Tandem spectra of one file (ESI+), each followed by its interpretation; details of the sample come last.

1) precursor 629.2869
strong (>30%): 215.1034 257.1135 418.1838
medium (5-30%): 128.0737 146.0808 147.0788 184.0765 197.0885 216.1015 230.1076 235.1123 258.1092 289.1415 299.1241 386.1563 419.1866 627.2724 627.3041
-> Fragments with one fitting formula: 146.0808 C6H12NO3+. Formula: undetermined. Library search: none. Elutes at 3.4 min.

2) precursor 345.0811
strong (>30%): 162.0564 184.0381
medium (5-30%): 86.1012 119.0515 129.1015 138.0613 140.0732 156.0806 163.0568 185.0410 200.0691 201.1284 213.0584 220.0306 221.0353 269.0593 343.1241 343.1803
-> Formula: undetermined. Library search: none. Elutes at 3.2 min.

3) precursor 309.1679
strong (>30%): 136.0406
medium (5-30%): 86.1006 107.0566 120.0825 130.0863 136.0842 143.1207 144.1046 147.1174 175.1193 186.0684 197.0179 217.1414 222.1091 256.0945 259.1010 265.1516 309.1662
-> Losses from the precursor: C6H10O5 to 147.1174. Fragments with one fitting formula: 147.1174 C11H15+. Formula: undetermined. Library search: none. Elutes at 3.1 min.

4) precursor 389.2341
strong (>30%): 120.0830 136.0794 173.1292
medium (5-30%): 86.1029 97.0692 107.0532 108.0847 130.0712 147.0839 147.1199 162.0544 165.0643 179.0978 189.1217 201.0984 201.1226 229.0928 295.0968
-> Formula: undetermined. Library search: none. Elutes at 3.2 min.

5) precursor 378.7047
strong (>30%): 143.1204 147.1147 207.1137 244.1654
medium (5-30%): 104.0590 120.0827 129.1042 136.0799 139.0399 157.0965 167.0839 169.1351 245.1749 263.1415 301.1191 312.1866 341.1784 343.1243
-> Fragments with one fitting formula: 169.1351 C9H17N2O+, 139.0399 C7H7O3+. Formula: undetermined. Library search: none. Elutes at 3.1 min.

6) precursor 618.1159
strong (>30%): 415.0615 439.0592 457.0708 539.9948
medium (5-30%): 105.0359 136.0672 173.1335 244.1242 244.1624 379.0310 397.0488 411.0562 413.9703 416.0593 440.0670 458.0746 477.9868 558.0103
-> Fragments with one fitting formula: 173.1335 C13H17+. Formula: undetermined. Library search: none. Elutes at 2.7 min.

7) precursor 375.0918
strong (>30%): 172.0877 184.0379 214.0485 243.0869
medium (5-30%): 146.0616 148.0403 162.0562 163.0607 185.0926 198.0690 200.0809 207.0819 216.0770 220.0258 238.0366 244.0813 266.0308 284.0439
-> Formula candidates: C16H15N4O7+, score 0.16. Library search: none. Elutes at 3.2 min.

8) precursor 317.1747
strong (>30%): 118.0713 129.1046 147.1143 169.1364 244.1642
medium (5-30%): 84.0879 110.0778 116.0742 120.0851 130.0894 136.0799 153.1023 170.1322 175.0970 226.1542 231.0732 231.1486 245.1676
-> Formula: undetermined. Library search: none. Elutes at 3.1 min.

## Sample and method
Organism: Mus musculus
Mass spectrometer: maXis 4G
Preparation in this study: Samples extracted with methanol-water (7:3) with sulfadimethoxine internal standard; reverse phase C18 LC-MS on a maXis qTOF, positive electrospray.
Run details: time: time point 3; material: feces; extract: methanol-water (7:3); treatment: glycocholic acid gavage
Dataset: Bile acids gavage experiment
